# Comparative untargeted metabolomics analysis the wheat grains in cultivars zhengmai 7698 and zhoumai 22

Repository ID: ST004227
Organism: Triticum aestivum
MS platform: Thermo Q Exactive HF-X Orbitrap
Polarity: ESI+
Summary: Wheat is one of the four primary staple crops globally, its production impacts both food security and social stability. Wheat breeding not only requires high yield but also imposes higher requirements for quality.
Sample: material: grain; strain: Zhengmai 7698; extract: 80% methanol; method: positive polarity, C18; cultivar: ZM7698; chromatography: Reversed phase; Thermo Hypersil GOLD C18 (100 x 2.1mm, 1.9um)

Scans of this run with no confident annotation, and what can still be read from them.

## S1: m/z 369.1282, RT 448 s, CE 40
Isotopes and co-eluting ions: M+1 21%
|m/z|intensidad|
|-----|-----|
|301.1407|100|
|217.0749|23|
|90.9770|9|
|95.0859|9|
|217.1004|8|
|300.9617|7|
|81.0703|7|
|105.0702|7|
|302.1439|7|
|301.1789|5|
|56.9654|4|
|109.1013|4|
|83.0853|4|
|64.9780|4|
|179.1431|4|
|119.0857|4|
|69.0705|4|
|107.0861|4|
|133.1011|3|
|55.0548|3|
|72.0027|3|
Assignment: Small ions: 105.0702 C8H9+, 95.0859 C7H11+, 81.0703 C6H9+. Tentative formulas, best first: C12H27NaO9P+, score 0.18; C16H21N2O8+, score 0.08.

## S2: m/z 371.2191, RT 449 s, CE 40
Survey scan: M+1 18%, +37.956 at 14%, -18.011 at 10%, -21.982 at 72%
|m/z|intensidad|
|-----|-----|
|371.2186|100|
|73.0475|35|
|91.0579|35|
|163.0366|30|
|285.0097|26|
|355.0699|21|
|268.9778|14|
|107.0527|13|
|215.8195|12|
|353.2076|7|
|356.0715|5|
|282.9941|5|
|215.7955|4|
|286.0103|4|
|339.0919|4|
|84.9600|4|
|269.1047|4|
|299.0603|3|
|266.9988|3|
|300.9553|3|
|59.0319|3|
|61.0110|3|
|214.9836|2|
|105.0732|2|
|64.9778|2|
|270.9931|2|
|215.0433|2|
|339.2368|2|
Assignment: Likely siloxane background ion. (p = 0.95)

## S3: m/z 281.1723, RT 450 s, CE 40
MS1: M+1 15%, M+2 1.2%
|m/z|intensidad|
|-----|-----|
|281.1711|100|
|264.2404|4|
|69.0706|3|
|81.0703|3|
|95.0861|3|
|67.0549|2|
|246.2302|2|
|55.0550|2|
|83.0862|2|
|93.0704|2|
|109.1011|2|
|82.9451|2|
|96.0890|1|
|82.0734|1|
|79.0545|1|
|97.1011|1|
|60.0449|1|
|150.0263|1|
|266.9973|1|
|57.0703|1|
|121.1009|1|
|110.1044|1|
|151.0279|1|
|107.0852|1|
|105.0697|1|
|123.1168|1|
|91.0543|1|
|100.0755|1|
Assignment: Small ions: 123.1168 C9H15+, 109.1011 C8H13+, 97.1011 C7H13+, 95.0861 C7H11+, 83.0862 C6H11+, 81.0703 C6H9+, 79.0545 C6H7+, 69.0706 C5H9+, 67.0549 C5H7+, 60.0449 C2H6NO+, 57.0703 C4H9+, 55.0550 C4H7+.

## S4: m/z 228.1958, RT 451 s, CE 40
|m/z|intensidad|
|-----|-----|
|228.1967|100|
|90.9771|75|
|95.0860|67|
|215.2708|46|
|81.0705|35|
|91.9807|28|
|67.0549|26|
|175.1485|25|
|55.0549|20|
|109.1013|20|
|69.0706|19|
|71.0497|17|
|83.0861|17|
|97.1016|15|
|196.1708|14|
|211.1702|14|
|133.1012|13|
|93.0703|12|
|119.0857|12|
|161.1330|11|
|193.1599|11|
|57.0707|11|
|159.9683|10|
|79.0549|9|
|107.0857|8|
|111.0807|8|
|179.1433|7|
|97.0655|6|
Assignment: Likely formula C13H25NO2 ([M+H]+, ion C13H26NO2+). (p = 0.84) The spectrum may be mixed.
Annotated peaks: 228.1967 C13H26NO2+ (precursor) | 211.1702 C13H23O2+ | 196.1708 C12H22NO+ | 193.1599 C13H21O+ | 179.1433 C12H19O+ | 175.1485 C13H19+ | 161.1330 C12H17+ | 133.1012 C10H13+ | 119.0857 C9H11+ | 111.0807 C7H11O+ | 109.1013 C8H13+ | 107.0857 C8H11+ | 97.1016 C7H13+ | 97.0655 C6H9O+ | 95.0860 C7H11+ | 93.0703 C7H9+ | 83.0861 C6H11+ | 81.0705 C6H9+ | 79.0549 C6H7+ | 71.0497 C4H7O+ | 69.0706 C5H9+ | 67.0549 C5H7+ | 57.0707 C4H9+ | 55.0549 C4H7+
Ranked candidates for C13H25NO2 [M+H]+: 13-aminotridec-8-enoic acid, NCCCCC=CCCCCCCC(=O)O 16% | 1-(heptan-2-ylamino)cyclopentane-1-carboxylic acid, CCCCCC(C)NC1(C(=O)O)CCCC1 6% | methyl 12-aminododec-2-enoate, COC(=O)C=CCCCCCCCCCN 4% | none of these 74%

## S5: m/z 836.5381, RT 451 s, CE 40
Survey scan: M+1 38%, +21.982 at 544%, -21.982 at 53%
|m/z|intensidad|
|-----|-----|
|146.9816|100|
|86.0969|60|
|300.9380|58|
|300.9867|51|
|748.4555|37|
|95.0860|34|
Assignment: Best ion formula, uncertain: C44H80NNaO10P+. This scan alone may not settle the call. (p = 0.72).
Annotated peaks: 748.4555 C39H68NNaO9P+ | 146.9816 C2H5NaO4P+ | 95.0860 C7H11+ | 86.0969 C5H12N+

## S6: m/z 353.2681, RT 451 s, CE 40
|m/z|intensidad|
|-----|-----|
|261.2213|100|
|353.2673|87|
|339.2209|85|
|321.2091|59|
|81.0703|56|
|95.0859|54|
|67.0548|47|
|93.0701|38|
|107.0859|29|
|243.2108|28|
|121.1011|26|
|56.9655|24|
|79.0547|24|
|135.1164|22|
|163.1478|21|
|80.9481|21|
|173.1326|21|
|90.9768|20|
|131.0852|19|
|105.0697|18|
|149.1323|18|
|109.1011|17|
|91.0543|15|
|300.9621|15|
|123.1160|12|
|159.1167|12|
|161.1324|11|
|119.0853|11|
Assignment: Likely formula C21H36O4 ([M+H]+, ion C21H37O4+). (p = 0.80) The spectrum may be mixed.
Annotated peaks: 353.2673 C21H37O4+ (precursor) | 261.2213 C18H29O+ | 243.2108 C18H27+ | 173.1326 C13H17+ | 163.1478 C12H19+ | 161.1324 C12H17+ | 159.1167 C12H15+ | 149.1323 C11H17+ | 135.1164 C10H15+ | 131.0852 C10H11+ | 121.1011 C9H13+ | 119.0853 C9H11+ | 109.1011 C8H13+ | 107.0859 C8H11+ | 105.0697 C8H9+ | 95.0859 C7H11+ | 93.0701 C7H9+ | 91.0543 C7H7+ | 81.0703 C6H9+ | 79.0547 C6H7+ | 67.0548 C5H7+

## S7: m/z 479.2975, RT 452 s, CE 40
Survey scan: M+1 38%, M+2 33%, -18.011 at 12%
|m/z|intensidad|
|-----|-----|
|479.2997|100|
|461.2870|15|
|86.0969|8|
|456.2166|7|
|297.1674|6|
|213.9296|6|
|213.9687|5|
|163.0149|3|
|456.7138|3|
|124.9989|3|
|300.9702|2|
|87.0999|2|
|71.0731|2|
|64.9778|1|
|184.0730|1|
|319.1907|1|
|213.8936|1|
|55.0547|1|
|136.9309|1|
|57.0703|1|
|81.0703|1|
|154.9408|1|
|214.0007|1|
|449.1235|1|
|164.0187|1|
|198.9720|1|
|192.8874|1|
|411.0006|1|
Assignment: Losses from the precursor: H2O to 461.2870. Small ions: 86.0969 C5H12N+, 81.0703 C6H9+, 57.0703 C4H9+, 55.0547 C4H7+.

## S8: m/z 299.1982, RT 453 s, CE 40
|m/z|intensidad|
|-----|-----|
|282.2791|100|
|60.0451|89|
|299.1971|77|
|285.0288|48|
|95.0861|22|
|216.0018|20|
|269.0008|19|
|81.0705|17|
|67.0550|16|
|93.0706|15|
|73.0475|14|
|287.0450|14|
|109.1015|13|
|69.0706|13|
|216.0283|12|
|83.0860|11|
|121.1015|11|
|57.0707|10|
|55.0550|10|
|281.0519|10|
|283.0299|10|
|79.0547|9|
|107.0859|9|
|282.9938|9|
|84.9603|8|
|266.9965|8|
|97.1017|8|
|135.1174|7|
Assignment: Small ions: 135.1174 C10H15+, 121.1015 C9H13+, 109.1015 C8H13+, 107.0859 C8H11+, 97.1017 C7H13+, 95.0861 C7H11+, 93.0706 C7H9+, 83.0860 C6H11+, 81.0705 C6H9+, 79.0547 C6H7+, 69.0706 C5H9+, 67.0550 C5H7+, 60.0451 C2H6NO+, 57.0707 C4H9+, 55.0550 C4H7+. The spectrum may be mixed.
